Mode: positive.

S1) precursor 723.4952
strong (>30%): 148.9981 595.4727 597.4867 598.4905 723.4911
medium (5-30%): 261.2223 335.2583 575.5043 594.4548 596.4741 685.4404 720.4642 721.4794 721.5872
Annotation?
C41H72O8P+; most likely C41H71O8P as [M+H]+. No structure assigned. Retention 719 s.

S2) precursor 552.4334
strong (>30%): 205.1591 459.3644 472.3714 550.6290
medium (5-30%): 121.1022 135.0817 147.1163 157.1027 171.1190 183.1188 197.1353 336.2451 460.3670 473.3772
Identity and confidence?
Fragments with one fitting formula: 157.1027 C12H13+, 135.0817 C9H11O+, 121.1022 C9H13+. Retention 726 s.

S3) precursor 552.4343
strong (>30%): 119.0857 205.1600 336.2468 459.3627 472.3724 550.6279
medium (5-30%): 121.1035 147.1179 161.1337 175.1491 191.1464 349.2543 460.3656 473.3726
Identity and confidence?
Fragments with one fitting formula: 161.1337 C12H17+, 147.1179 C11H15+, 119.0857 C9H11+. Retention 724 s.

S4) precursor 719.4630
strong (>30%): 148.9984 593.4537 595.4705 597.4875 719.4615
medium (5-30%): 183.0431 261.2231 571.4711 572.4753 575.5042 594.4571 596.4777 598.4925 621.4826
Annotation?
Not annotated. Retention 719 s.

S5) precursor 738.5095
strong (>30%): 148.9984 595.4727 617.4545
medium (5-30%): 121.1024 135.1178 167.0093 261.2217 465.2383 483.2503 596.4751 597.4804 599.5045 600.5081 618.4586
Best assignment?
Tentative composition C41H73NO8P+. Retention 699 s.

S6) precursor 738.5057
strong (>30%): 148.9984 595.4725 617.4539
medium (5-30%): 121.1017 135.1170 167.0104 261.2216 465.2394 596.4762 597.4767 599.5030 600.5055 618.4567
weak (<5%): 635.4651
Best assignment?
Tentative composition C41H73NO8P+. Retention 701 s.

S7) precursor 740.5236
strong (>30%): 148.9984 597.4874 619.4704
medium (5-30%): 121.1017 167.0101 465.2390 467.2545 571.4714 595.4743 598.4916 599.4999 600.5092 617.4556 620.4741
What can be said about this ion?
Tentative composition C41H75NO8P+. Likely class: Glycerophospholipids. Retention 727 s.
Fragment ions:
619.4704: C34H68O7P+
617.4556: C34H66O7P+
597.4874: C32H70O7P+
121.1017: C9H13+

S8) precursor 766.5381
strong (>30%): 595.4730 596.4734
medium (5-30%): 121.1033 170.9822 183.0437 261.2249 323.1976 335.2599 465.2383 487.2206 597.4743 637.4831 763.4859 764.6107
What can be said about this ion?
Probably PE 38:5, C43H76NO8P, as [M+H]+. Retention 700 s.
Fragment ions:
637.4831: C34H70O8P+
335.2599: C21H35O3+
183.0437: C5H12O5P+

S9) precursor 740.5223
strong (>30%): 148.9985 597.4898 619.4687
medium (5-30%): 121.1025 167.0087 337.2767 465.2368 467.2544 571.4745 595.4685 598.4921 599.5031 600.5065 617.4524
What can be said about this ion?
Tentative composition C41H75NO8P+. Retention 724 s.

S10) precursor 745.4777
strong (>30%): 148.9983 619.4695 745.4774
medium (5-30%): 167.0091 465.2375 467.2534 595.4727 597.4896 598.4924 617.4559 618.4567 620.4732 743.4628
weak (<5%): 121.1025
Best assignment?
Ranked ion formulas (unconfirmed): C38H70N2O10P+ (score 0.10, explains 98%). Retention 720 s.

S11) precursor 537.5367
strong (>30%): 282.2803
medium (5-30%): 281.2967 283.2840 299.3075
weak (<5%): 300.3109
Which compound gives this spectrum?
Tentatively N-[2-(hexadecanoylamino)ethyl]hexadecanamide, CCCCCCCCCCCCCCCC(=O)NCCNC(=O)CCCCCCCCCCCCCCC or a related isomer (C34H68N2O2, [M+H]+). Likely class: Fatty Acyls. Retention 717 s.
Possible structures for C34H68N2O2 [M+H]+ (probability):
N-[2-(hexadecanoylamino)ethyl]hexadecanamide, CCCCCCCCCCCCCCCC(=O)NCCNC(=O)CCCCCCCCCCCCCCC: 0.68
something else: 0.32
Fragment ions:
299.3075: C18H39N2O+
282.2803: C18H36NO+
281.2967: C18H37N2+

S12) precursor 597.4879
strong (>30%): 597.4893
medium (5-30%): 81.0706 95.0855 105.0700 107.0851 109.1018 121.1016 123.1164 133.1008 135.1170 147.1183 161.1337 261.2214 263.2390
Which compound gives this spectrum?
Tentative composition C39H65O4+. Retention 729 s.
Fragment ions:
597.4893: C39H65O4+ precursor
263.2390: C18H31O+
161.1337: C12H17+
147.1183: C11H15+
135.1170: C10H15+
121.1016: C9H13+
109.1018: C8H13+
105.0700: C8H9+
95.0855: C7H11+
81.0706: C6H9+

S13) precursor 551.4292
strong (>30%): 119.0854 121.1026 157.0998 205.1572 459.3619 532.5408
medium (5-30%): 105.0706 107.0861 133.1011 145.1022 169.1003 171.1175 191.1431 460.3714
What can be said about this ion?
Fragments with one fitting formula: 171.1175 C13H15+, 145.1022 C11H13+, 121.1026 C9H13+, 119.0854 C9H11+, 107.0861 C8H11+, 105.0706 C8H9+. Retention 700 s.

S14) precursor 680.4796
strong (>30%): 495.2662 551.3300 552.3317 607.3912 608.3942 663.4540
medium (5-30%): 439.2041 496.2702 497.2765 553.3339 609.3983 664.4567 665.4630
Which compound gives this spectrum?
Tentative composition C42H67NO4P+. This scan alone may not settle the call. Retention 708 s.

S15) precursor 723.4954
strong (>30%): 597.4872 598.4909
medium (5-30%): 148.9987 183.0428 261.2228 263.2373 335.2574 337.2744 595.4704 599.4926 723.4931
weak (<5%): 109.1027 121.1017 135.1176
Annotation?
C41H72O8P+; most likely C41H71O8P as [M+H]+. No structure assigned. Retention 729 s.

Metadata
Source given for the study: food metagenome
MS platform: maXis
This injection: method: C18 reverse phase, positive ESI, maXis Impact HD; material: food; extract: ethanol-water
Project: GFOP - Food - Plate1-26;28
Accession: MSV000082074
